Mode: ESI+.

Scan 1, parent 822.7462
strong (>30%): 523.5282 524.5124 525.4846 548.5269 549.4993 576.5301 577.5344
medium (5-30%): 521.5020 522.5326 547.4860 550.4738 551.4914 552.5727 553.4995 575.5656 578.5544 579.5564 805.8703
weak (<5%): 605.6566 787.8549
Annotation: Tentative composition C51H98NO6+. The selected precursor is its M+2 isotope peak. Eluted at 27.4 min.

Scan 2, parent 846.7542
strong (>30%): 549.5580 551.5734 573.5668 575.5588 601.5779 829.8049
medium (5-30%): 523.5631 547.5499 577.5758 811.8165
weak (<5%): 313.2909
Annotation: Ion formula C53H100NO6+; adduct and structure open. A better scan would help confirm this. Eluted at 27.4 min.

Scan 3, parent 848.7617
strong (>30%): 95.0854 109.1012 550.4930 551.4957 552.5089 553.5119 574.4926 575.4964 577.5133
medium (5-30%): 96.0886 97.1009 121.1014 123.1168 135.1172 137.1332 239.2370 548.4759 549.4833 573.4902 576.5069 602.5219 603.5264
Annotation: Ion formula C53H100NO6+; adduct and structure open. The selected precursor is its M+2 isotope peak. Eluted at 27.4 min.

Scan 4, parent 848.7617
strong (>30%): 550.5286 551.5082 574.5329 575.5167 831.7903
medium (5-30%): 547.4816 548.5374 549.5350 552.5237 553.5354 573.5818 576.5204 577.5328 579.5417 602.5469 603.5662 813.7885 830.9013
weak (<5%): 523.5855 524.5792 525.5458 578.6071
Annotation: Tentative composition C53H100NO6+. The selected precursor is its M+2 isotope peak. Eluted at 27.4 min.

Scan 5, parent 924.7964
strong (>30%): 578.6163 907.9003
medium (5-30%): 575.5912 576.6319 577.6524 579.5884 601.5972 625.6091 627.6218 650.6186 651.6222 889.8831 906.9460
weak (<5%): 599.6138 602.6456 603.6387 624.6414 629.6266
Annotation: Ion formula C59H106NO6+; adduct and structure open. A better scan would help confirm this. Eluted at 27.5 min.

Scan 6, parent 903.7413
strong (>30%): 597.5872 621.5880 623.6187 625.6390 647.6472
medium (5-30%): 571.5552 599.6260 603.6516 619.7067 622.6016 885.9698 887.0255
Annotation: Tentative composition C57H100NaO6+. A better scan would help confirm this. Eluted at 27.5 min.

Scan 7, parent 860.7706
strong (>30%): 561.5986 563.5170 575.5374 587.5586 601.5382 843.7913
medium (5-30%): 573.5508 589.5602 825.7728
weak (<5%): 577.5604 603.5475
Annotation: Ion formula C54H102NO6+; adduct and structure open. A better scan would help confirm this. Eluted at 27.5 min.

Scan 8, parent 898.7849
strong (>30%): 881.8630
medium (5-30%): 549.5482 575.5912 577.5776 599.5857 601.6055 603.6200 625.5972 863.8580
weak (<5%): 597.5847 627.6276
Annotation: Tentative composition C57H104NO6+. Much of the strong signal is not assigned to this ion. Eluted at 27.5 min.

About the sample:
Organism or sample type: Homo sapiens
Instrument: LTQ Velos ETD
Run details: clinical group: undiagnosed disease network participant (proband or relative); material: blood plasma; method: LC-MS/MS lipidomics positive mode
Data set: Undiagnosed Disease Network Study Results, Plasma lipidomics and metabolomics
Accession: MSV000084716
